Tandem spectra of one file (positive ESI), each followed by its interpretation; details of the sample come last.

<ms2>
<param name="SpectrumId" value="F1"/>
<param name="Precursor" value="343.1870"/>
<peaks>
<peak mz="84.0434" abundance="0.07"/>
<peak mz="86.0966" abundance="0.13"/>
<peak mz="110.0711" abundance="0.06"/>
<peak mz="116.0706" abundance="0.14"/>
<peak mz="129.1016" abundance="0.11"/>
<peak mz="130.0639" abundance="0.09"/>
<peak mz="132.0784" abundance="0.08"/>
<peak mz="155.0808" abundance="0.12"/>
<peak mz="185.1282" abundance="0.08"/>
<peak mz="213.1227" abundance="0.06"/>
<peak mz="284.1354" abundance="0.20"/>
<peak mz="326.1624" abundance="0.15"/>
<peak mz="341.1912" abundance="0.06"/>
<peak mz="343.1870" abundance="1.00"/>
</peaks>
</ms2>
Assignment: Ion formula probably C17H23N6O2+. This scan alone may not settle the call. Estimated probability 0.66. Observed at 1.9 min.
Structure candidates for C17H22N6O2 [M+H]+, most likely first: NC(N)=NCCCC1NC(=O)C(Cc2c[nH]c3ccccc23)NC1=O (11%) | none of these (89%)
Peak formulas, by exact mass: 84.0434 C4H6NO+ | 86.0966 C5H12N+ | 110.0711 C5H8N3+ | 116.0706 C5H10NO2+ | 129.1016 C6H13N2O+ | 130.0639 C9H8N+ | 155.0808 C7H11N2O2+ | 185.1282 C9H17N2O2+ | 213.1227 C13H15N3+• | 343.1870 precursor

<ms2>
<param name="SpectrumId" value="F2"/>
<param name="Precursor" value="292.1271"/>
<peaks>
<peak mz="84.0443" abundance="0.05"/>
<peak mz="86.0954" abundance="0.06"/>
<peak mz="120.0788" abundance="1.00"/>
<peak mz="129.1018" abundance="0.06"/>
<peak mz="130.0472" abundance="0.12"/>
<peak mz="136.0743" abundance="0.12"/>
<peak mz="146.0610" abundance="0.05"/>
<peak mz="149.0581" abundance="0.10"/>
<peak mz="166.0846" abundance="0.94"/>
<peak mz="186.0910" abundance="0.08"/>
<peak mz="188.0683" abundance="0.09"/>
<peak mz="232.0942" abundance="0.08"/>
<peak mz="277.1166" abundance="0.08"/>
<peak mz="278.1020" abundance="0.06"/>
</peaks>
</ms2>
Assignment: Ion formula probably C14H18N3O4+. Estimated probability 0.65. Observed at 2.1 min.
Peak formulas, by exact mass: 84.0443 C4H6NO+ | 86.0954 C5H12N+ | 120.0788 C8H10N+ | 129.1018 C6H13N2O+ | 136.0743 C8H10NO+ | 149.0581 C9H9O2+ | 166.0846 C9H12NO2+ | 186.0910 C12H12NO+ | 188.0683 C11H10NO2+ | 232.0942 C13H14NO3+

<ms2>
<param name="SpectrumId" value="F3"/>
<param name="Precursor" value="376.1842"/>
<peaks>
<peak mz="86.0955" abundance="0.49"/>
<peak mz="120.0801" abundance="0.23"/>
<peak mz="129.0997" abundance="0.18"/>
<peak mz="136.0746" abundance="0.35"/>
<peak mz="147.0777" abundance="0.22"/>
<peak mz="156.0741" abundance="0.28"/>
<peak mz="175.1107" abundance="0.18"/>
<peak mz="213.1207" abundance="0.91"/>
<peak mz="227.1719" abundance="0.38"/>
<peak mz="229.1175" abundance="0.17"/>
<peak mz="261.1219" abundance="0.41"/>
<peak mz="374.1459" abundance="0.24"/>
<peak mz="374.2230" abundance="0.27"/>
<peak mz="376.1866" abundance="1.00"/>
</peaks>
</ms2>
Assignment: Ion C19H26N3O5+, likely [M+H]+ of C19H25N3O5; structure open. This scan alone may not settle the call. Estimated probability 0.86. Observed at 2.0 min.
Structure candidates for C19H25N3O5 [M+H]+, most likely first: Pro-Tyr-Pro, O=C(NC(Cc1ccc(O)cc1)C(=O)N1CCCC1C(=O)O)C1CCCN1 (35%) | Tyr-Pro-Pro, NC(Cc1ccc(O)cc1)C(=O)N1CCCC1C(=O)N1CCCC1C(=O)O (3%) | none of these (62%)
Peak formulas, by exact mass: 86.0955 C5H12N+ | 120.0801 C8H10N+ | 136.0746 C8H10NO+ | 147.0777 C8H9N3+• | 175.1107 C12H15O+ | 213.1207 C10H17N2O3+ | 229.1175 C10H17N2O4+ | 261.1219 C14H17N2O3+ | 376.1866 precursor

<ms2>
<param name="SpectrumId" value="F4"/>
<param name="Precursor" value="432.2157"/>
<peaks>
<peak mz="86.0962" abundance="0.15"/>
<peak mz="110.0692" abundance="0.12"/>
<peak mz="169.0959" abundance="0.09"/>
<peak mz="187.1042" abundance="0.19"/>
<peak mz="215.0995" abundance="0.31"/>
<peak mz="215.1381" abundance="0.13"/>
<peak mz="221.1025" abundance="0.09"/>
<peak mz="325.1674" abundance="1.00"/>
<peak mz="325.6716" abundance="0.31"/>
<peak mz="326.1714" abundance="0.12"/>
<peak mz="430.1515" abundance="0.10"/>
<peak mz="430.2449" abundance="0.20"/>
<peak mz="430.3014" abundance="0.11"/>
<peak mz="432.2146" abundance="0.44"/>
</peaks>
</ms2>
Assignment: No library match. Formula: undetermined. Small ions: 86.0962 C5H12N+. Observed at 2.0 min.

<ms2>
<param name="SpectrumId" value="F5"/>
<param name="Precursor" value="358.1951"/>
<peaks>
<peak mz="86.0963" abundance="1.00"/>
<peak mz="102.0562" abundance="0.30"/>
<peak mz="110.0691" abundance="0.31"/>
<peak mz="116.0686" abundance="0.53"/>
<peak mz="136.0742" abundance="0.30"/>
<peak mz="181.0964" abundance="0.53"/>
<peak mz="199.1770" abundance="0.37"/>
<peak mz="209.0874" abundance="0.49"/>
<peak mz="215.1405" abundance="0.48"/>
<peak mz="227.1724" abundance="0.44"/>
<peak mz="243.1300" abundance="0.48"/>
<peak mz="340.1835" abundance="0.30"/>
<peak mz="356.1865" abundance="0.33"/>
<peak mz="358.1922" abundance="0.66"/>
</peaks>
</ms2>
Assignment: Ion formula probably C16H28N3O6+. Estimated probability 0.66. Observed at 2.0 min.
Structure candidates for C16H27N3O6 [M+H]+, most likely first: Glu-Ile-Pro, CCC(C)C(NC(=O)C(N)CCC(=O)O)C(=O)N1CCCC1C(=O)O (5%) | Ile-Glu-Pro, CCC(C)C(N)C(=O)NC(CCC(=O)O)C(=O)N1CCCC1C(=O)O (4%) | CC=C(NC(=O)C(NC(C)=O)C(C)O)C(=O)NC(C(=O)O)C(C)CC (in silico) (3%) | none of these (88%)
Peak formulas, by exact mass: 86.0963 C5H12N+ | 116.0686 C5H10NO2+ | 136.0742 C8H10NO+ | 181.0964 C9H13N2O2+ | 215.1405 C15H19O+ | 227.1724 C12H23N2O2+ | 340.1835 C16H26N3O5+ | 358.1922 precursor

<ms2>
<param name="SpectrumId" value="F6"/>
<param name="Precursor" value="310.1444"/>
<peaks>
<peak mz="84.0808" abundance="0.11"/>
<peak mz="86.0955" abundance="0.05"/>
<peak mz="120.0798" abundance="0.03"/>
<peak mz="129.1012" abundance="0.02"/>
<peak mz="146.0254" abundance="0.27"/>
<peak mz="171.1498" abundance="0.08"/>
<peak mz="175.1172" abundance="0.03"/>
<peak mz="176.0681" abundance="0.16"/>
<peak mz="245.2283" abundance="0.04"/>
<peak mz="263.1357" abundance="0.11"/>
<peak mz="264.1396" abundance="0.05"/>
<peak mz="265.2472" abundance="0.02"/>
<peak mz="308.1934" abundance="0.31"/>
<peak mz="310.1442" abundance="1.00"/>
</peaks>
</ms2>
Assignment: Ion formula probably C16H24NO3S+. This scan alone may not settle the call. Estimated probability 0.70. Observed at 2.2 min.
Peak formulas, by exact mass: 84.0808 C5H10N+ | 86.0955 C5H12N+ | 120.0798 C8H10N+ | 146.0254 C5H8NO2S+ | 176.0681 C10H10NO2+ | 310.1442 precursor

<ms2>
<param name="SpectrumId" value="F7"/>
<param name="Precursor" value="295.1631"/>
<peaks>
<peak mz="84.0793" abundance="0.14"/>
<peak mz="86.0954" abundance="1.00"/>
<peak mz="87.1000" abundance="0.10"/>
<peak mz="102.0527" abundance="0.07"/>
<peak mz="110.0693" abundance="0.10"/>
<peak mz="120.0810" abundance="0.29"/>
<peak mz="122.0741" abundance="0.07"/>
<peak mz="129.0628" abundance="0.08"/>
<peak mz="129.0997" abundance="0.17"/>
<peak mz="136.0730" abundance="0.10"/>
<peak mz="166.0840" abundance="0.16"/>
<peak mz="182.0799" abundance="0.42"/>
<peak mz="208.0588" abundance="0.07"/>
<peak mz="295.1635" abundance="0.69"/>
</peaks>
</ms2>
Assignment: [M+H]+ of C15H22N2O4; probably H-Leu-Tyr-OH, CC(C)CC(N)C(=O)NC(Cc1ccc(O)cc1)C(=O)O or a near isomer. Likely class: Carboxylic acids and derivatives. Estimated probability 0.77. Observed at 2.0 min.
Structure candidates for C15H22N2O4 [M+H]+, most likely first: H-Leu-Tyr-OH, CC(C)CC(N)C(=O)NC(Cc1ccc(O)cc1)C(=O)O (32%) | Ile-Tyr, CCC(C)C(N)C(=O)NC(Cc1ccc(O)cc1)C(=O)O (11%) | none of these (57%)
Peak formulas, by exact mass: 84.0793 C5H10N+ | 86.0954 C5H12N+ | 120.0810 C8H10N+ | 166.0840 C9H12NO2+ | 182.0799 C9H12NO3+ | 208.0588 C10H10NO4+ | 295.1635 precursor

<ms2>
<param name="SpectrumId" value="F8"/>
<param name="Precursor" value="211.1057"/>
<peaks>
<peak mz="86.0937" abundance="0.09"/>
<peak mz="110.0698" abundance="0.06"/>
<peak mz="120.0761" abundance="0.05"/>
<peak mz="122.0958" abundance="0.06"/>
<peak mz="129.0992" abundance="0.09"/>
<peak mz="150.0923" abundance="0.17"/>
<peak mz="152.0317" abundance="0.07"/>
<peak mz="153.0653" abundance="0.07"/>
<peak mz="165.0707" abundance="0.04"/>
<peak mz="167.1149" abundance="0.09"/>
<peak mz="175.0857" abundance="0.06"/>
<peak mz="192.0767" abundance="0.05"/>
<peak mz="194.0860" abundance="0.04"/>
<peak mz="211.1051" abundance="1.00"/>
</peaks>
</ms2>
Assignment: Ion formula probably C10H15N2O3+. This scan alone may not settle the call. Observed at 2.0 min.

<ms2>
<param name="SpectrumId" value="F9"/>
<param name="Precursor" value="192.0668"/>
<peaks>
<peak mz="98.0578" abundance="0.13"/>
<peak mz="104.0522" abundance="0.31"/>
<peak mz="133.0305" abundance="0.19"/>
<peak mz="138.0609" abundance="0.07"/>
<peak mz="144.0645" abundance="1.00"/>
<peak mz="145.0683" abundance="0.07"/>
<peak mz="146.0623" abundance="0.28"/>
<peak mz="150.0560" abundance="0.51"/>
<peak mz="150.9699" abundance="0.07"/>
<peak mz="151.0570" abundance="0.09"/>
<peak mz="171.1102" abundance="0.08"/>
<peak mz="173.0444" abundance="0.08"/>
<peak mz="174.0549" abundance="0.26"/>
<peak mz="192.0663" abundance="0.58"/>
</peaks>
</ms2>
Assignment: [M+H]+ of C7H13NO3S; best candidate, uncertain: N-acetyl-dl-methionine, CSCCC(NC(C)=O)C(=O)O. Likely class: Carboxylic acids and derivatives. This scan alone may not settle the call. Estimated probability 0.53. Observed at 1.9 min.
Structure candidates for C7H13NO3S [M+H]+, most likely first: N-acetyl-dl-methionine, CSCCC(NC(C)=O)C(=O)O (53%) | 2-(butanoylamino)-3-sulfanylpropanoic acid, CCCC(=O)NC(CS)C(=O)O (14%) | none of these (33%)
Peak formulas, by exact mass: 104.0522 C4H10NS+ | 133.0305 C5H9O2S+ | 144.0645 C6H10NO3+ | 146.0623 C6H12NOS+ | 150.0560 C5H12NO2S+ | 192.0663 precursor

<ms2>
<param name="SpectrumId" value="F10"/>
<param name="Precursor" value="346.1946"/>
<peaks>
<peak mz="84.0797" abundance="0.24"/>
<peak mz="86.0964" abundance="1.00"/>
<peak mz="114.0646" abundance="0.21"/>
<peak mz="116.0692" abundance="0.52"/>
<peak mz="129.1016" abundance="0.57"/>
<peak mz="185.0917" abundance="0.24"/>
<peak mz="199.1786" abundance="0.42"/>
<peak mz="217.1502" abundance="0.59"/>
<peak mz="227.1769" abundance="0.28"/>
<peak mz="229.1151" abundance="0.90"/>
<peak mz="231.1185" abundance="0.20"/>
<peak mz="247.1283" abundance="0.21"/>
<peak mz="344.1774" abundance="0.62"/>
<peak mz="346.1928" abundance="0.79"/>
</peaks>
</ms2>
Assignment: Ion formula probably C15H28N3O6+. This scan alone may not settle the call. Estimated probability 0.70. Observed at 2.0 min.
Structure candidates for C15H27N3O6 [M+H]+, most likely first: Val-Asp-Ile, CCC(C)C(NC(=O)C(CC(=O)O)NC(=O)C(N)C(C)C)C(=O)O (9%) | Val-Asp-Leu, CC(C)CC(NC(=O)C(CC(=O)O)NC(=O)C(N)C(C)C)C(=O)O (4%) | Asp-Val-Ile, CCC(C)C(NC(=O)C(NC(=O)C(N)CC(=O)O)C(C)C)C(=O)O (3%) | none of these (84%)
Peak formulas, by exact mass: 84.0797 C5H10N+ | 86.0964 C5H12N+ | 114.0646 C4H8N3O+ | 116.0692 C5H10NO2+ | 129.1016 C6H13N2O+ | 185.0917 C8H13N2O3+ | 199.1786 C11H23N2O+ | 229.1151 C10H17N2O4+ | 247.1283 C10H19N2O5+ | 346.1928 precursor

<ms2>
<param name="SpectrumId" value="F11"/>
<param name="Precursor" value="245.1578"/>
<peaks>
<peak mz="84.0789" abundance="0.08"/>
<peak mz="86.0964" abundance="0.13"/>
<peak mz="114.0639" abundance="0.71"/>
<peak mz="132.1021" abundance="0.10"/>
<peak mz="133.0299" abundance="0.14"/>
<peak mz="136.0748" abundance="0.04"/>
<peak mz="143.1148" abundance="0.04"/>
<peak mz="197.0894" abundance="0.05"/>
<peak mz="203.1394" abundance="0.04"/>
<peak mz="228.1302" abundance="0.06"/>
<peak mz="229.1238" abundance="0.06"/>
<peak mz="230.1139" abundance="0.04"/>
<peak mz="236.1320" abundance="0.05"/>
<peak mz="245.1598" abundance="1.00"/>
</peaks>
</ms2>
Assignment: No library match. Formula: undetermined. Small ions: 86.0964 C5H12N+, 84.0789 C5H10N+. Often a marker: 86.0964 (leucine or isoleucine immonium); isomers are possible. Observed at 1.9 min.

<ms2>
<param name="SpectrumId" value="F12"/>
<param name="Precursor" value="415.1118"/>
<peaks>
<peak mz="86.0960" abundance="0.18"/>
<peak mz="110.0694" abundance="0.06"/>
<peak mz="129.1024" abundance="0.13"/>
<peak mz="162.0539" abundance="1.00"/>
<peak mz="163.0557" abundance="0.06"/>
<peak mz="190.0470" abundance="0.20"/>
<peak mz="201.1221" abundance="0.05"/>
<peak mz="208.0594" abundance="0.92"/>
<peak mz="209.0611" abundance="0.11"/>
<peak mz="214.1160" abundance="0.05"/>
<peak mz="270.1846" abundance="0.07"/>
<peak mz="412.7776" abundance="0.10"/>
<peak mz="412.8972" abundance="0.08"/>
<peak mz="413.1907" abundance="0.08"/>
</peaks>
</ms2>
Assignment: Ion formula probably C20H19N2O8+. Estimated probability 0.71. Observed at 2.1 min.
Peak formulas, by exact mass: 162.0539 C9H8NO2+ | 190.0470 C10H8NO3+ | 208.0594 C10H10NO4+

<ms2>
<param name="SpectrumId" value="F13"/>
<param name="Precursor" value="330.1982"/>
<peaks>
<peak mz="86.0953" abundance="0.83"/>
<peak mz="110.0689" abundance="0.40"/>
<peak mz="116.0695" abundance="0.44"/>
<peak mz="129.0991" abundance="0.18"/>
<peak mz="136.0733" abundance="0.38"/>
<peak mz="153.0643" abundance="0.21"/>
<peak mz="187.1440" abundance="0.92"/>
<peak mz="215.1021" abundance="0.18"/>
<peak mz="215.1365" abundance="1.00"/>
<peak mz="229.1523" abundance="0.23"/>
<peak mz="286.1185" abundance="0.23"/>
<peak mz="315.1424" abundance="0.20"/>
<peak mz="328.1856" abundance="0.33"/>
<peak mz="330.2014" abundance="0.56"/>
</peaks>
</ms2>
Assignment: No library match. Formula: undetermined. Small ions: 116.0695 C5H10NO2+, 86.0953 C5H12N+. Often a marker: 86.0953 (leucine or isoleucine immonium); isomers are possible. Observed at 2.1 min.

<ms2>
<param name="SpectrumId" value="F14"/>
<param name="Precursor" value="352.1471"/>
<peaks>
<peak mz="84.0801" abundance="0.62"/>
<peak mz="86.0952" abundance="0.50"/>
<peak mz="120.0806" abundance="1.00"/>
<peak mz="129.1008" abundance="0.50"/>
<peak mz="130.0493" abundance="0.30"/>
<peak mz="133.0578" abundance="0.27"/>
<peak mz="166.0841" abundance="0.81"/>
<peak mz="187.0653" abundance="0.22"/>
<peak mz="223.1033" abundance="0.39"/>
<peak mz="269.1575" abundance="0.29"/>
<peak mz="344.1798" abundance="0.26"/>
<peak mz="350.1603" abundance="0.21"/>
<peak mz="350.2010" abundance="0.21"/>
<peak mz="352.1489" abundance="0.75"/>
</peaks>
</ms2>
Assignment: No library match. Formula: undetermined. Precursor loses C5H7NO3 to 223.1033. Small ions: 130.0493 C5H8NO3+, 120.0806 C8H10N+, 86.0952 C5H12N+, 84.0801 C5H10N+. Often a marker: 120.0806 (phenylalanine immonium), 86.0952 (leucine or isoleucine immonium), 84.0801 (lysine or pipecolate immonium); isomers are possible. Observed at 2.0 min.

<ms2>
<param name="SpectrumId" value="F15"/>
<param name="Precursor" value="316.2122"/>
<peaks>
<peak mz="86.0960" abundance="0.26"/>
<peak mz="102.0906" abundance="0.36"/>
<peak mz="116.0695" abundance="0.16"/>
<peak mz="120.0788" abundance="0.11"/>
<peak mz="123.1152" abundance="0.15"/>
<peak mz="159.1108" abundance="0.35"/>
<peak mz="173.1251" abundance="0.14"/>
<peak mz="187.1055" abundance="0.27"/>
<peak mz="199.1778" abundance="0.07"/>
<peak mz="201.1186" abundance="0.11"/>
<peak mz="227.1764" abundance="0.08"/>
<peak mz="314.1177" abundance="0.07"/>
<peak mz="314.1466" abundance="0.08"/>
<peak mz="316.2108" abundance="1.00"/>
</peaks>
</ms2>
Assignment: Ion formula probably C16H30NO5+. This scan alone may not settle the call. Observed at 2.2 min.

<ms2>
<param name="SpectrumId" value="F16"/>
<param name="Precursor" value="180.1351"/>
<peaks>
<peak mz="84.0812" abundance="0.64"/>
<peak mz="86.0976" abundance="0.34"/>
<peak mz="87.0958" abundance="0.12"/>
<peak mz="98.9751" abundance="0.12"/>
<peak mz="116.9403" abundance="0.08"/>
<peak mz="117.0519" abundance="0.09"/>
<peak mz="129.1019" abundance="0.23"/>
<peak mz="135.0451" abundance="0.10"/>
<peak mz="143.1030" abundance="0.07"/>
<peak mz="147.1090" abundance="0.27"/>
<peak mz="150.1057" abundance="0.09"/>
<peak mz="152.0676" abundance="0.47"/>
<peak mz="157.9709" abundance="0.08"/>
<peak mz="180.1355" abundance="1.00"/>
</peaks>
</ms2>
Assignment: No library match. Formula: undetermined. Small ions: 84.0812 C5H10N+. Often a marker: 84.0812 (lysine or pipecolate immonium); isomers are possible. Observed at 2.0 min.

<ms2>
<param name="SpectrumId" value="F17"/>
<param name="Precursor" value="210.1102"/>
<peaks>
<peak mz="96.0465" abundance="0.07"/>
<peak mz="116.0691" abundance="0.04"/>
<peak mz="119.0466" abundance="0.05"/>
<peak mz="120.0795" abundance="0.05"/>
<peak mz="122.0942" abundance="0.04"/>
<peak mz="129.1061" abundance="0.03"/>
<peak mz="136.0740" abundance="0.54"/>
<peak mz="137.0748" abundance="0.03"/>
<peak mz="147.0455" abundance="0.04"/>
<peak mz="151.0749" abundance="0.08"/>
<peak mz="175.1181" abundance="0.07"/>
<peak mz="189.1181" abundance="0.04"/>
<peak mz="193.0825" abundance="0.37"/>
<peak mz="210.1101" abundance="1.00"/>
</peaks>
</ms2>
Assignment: [M+H]+ of C11H15NO3; best candidate, uncertain: Tyrosine ethyl ester, CCOC(=O)C(N)Cc1ccc(O)cc1. Likely class: Carboxylic acids and derivatives. This scan alone may not settle the call. Estimated probability 0.70. Observed at 2.0 min.
Structure candidates for C11H15NO3 [M+H]+, most likely first: Tyrosine ethyl ester, CCOC(=O)C(N)Cc1ccc(O)cc1 (70%) | none of these (30%)
Peak formulas, by exact mass: 116.0691 C5H10NO2+ | 120.0795 C8H10N+ | 122.0942 C8H12N+ | 136.0740 C8H10NO+ | 151.0749 C9H11O2+ | 210.1101 precursor

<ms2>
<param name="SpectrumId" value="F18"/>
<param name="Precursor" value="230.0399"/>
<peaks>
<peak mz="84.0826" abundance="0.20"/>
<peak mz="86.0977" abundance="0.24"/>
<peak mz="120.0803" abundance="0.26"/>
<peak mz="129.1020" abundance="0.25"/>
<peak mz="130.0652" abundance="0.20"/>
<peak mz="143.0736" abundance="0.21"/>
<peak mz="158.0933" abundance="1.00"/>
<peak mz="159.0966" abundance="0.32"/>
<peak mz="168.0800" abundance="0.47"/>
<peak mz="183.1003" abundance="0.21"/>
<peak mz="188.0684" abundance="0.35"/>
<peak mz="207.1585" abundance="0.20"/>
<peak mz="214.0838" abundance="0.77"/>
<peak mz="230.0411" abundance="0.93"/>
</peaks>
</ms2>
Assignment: Ion formula C10H9NNaO4+; adduct and structure open. Another ion of the same compound would help confirm this. Some main peaks are unassigned, so the spectrum may be mixed. Observed at 2.2 min.

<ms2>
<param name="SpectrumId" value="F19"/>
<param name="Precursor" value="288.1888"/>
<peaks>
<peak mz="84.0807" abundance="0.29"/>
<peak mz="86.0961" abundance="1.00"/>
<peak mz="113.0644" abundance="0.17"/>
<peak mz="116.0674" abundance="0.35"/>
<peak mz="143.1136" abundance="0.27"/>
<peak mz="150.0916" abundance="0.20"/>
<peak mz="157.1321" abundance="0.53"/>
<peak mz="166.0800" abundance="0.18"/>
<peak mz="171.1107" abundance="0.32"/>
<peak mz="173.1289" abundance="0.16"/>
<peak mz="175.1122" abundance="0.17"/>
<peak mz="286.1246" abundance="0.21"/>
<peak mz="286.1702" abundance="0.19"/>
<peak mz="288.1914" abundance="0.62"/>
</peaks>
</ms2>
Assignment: Ion formula probably C13H26N3O4+. This scan alone may not settle the call. Observed at 2.2 min.

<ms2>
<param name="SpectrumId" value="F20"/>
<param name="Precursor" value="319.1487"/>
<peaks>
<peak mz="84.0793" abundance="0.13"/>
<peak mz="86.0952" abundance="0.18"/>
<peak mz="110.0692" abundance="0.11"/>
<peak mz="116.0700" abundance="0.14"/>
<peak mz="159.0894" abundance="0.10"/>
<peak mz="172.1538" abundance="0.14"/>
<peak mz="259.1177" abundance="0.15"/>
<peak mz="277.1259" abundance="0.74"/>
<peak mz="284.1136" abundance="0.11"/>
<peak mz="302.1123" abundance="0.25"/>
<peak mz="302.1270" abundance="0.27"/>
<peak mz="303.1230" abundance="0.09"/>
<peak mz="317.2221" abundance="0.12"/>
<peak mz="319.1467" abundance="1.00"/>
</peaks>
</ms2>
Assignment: Ion formula probably C14H19N6O3+. This scan alone may not settle the call. Estimated probability 0.71. Observed at 2.1 min.
Peak formulas, by exact mass: 84.0793 C5H10N+ | 86.0952 C5H12N+ | 110.0692 C5H8N3+ | 116.0700 C5H10NO2+ | 159.0894 C10H11N2+ | 259.1177 C13H15N4O2+ | 277.1259 C13H17N4O3+ | 284.1136 C14H14N5O2+ | 319.1467 precursor

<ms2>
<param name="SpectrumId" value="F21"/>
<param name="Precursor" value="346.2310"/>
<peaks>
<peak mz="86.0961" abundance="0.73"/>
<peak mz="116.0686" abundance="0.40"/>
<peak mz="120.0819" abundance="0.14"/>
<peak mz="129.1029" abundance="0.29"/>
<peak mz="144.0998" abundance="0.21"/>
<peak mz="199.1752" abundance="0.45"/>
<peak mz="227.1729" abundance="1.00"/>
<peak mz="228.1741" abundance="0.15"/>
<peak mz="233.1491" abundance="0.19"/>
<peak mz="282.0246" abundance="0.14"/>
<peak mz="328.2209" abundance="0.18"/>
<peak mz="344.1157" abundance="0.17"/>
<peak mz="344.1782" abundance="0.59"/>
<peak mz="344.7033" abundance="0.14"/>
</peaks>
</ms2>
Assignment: Ion formula C16H32N3O5+; adduct and structure open. This scan alone may not settle the call. Observed at 2.1 min.

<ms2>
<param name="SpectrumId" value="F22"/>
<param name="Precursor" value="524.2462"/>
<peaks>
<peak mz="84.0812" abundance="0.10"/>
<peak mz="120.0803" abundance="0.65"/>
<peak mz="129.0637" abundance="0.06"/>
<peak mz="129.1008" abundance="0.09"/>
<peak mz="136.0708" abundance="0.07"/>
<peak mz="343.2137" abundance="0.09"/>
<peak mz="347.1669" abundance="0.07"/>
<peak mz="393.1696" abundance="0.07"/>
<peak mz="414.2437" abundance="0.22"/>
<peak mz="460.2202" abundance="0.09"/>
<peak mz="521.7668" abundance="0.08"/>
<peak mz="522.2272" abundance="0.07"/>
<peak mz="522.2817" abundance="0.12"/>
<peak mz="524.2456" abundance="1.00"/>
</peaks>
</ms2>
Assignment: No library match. Formula: undetermined. Small ions: 120.0803 C8H10N+, 84.0812 C5H10N+. Often a marker: 120.0803 (phenylalanine immonium); isomers are possible. Observed at 2.2 min.

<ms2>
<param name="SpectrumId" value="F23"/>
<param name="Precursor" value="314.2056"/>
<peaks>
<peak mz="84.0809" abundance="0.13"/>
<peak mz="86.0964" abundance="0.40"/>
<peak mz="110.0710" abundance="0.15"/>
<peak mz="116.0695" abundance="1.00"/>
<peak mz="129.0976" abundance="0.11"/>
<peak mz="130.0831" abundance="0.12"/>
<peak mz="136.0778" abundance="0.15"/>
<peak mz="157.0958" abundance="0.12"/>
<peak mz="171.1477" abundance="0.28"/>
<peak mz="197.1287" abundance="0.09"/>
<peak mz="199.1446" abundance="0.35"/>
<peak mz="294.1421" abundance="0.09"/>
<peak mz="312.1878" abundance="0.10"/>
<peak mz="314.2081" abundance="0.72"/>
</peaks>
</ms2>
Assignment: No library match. Formula: undetermined. Small ions: 116.0695 C5H10NO2+, 86.0964 C5H12N+, 84.0809 C5H10N+. Often a marker: 86.0964 (leucine or isoleucine immonium); isomers are possible. Observed at 2.0 min.

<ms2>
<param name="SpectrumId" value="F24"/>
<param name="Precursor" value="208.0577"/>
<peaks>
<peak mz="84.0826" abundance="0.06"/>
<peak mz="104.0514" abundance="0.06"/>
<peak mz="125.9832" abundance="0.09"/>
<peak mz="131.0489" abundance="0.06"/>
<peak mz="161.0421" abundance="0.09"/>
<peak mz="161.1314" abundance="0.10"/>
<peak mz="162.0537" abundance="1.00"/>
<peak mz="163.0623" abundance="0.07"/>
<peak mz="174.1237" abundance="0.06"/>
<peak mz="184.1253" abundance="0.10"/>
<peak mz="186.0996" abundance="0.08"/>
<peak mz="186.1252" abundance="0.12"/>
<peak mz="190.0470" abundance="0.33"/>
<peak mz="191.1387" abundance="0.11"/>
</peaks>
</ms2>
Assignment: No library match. Formula: undetermined. Precursor loses H2O to 190.0470. Observed at 2.2 min.

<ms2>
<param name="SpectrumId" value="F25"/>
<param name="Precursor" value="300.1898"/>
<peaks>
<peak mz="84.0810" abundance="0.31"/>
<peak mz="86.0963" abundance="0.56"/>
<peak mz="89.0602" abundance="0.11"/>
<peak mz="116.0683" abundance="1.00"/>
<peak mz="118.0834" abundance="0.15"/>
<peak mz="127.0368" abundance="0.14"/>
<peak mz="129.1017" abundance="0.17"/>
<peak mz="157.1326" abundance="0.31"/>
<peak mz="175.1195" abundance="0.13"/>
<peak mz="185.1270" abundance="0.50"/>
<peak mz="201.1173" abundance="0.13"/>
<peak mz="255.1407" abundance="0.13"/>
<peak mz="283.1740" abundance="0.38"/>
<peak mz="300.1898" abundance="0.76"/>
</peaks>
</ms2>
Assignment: Ion C14H26N3O4+, likely [M+H]+ of C14H25N3O4; structure open. This scan alone may not settle the call. Estimated probability 0.92. Observed at 2.1 min.
Structure candidates for C14H25N3O4 [M+H]+, most likely first: Ala-Ile-Pro, CCC(C)C(NC(=O)C(C)N)C(=O)N1CCCC1C(=O)O (7%) | Ala-Leu-Pro, CC(C)CC(NC(=O)C(C)N)C(=O)N1CCCC1C(=O)O (5%) | Leu-Ala-Pro, CC(C)CC(N)C(=O)NC(C)C(=O)N1CCCC1C(=O)O (4%) | none of these (84%)
Peak formulas, by exact mass: 84.0810 C5H10N+ | 86.0963 C5H12N+ | 129.1017 C6H13N2O+ | 157.1326 C8H17N2O+ | 185.1270 C9H17N2O2+ | 300.1898 precursor

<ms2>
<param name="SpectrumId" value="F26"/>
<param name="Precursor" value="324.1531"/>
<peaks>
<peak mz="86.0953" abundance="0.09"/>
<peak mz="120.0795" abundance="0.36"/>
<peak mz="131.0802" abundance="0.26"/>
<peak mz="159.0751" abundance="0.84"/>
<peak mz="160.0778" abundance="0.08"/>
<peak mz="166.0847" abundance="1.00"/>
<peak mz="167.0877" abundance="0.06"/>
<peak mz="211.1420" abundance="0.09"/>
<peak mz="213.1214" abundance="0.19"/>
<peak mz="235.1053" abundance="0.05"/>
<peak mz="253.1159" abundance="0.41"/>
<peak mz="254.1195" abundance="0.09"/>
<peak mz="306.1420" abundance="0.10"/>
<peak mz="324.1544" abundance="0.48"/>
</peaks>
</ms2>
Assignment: [M+H]+ of C15H21N3O5; probably Ala-Ser-Phe, CC(N)C(=O)NC(CO)C(=O)NC(Cc1ccccc1)C(=O)O or a near isomer. Estimated probability 0.74. Observed at 2.0 min.
Structure candidates for C15H21N3O5 [M+H]+, most likely first: Ala-Ser-Phe, CC(N)C(=O)NC(CO)C(=O)NC(Cc1ccccc1)C(=O)O (74%) | none of these (26%)
Peak formulas, by exact mass: 86.0953 C5H12N+ | 120.0795 C8H10N+ | 131.0802 C5H11N2O2+ | 159.0751 C6H11N2O3+ | 166.0847 C9H12NO2+ | 211.1420 C11H19N2O2+ | 213.1214 C10H17N2O3+ | 235.1053 C12H15N2O3+ | 253.1159 C12H17N2O4+ | 306.1420 C15H20N3O4+ | 324.1544 precursor

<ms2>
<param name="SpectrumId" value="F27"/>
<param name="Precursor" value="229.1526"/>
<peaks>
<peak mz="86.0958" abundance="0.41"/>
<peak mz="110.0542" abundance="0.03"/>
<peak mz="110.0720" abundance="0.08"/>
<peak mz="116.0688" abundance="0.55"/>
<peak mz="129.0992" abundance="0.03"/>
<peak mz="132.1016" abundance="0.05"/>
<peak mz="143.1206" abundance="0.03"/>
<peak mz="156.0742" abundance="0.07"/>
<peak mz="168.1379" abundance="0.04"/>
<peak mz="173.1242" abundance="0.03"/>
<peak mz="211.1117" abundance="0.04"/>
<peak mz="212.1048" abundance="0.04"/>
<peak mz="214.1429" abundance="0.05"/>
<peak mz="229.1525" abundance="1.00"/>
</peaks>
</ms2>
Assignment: Ion C11H21N2O3+, likely [M+H]+ of C11H20N2O3; structure open. Likely class: Carboxylic acids and derivatives. Estimated probability 0.80. Observed at 2.0 min.
Structure candidates for C11H20N2O3 [M+H]+, most likely first: H-Ile-Pro-OH, CCC(C)C(N)C(=O)N1CCCC1C(=O)O (14%) | Leucylproline, CC(C)CC(N)C(=O)N1CCCC1C(=O)O (12%) | none of these (74%)
Peak formulas, by exact mass: 86.0958 C5H12N+ | 116.0688 C5H10NO2+ | 132.1016 C6H14NO2+ | 168.1379 C10H18NO+ | 229.1525 precursor

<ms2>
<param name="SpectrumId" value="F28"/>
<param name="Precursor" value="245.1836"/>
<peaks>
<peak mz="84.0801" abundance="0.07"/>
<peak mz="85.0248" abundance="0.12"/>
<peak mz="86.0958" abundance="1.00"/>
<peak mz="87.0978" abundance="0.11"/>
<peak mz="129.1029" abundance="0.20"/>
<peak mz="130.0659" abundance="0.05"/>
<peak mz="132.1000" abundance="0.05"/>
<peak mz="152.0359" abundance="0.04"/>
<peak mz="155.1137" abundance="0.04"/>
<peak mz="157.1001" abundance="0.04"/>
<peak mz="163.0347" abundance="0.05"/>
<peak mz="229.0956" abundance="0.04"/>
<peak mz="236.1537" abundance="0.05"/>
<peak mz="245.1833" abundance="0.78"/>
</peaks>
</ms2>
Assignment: Ion formula probably C12H25N2O3+. Likely class: Carboxylic acids and derivatives. Estimated probability 0.66. Observed at 2.2 min.
Structure candidates for C12H24N2O3 [M+H]+, most likely first: Leucylleucine, CC(C)CC(N)C(=O)NC(CC(C)C)C(=O)O (23%) | H-Leu-Ile-OH, CCC(C)C(NC(=O)C(N)CC(C)C)C(=O)O (4%) | none of these (73%)
Peak formulas, by exact mass: 84.0801 C5H10N+ | 86.0958 C5H12N+ | 132.1000 C6H14NO2+ | 245.1833 precursor

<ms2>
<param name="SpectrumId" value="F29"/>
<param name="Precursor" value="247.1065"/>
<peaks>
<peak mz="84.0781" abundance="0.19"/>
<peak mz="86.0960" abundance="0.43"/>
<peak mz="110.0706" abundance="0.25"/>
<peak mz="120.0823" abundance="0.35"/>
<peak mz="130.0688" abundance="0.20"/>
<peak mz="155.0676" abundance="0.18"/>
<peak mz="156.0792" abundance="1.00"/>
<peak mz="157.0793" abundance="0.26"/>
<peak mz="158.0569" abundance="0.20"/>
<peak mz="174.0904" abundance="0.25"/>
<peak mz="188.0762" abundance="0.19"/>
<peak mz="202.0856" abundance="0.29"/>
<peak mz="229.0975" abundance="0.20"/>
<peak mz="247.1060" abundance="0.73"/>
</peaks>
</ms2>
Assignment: Ion formula probably C13H15N2O3+. Observed at 2.1 min.

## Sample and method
Source: Mus musculus
Acquired on: maXis
Preparation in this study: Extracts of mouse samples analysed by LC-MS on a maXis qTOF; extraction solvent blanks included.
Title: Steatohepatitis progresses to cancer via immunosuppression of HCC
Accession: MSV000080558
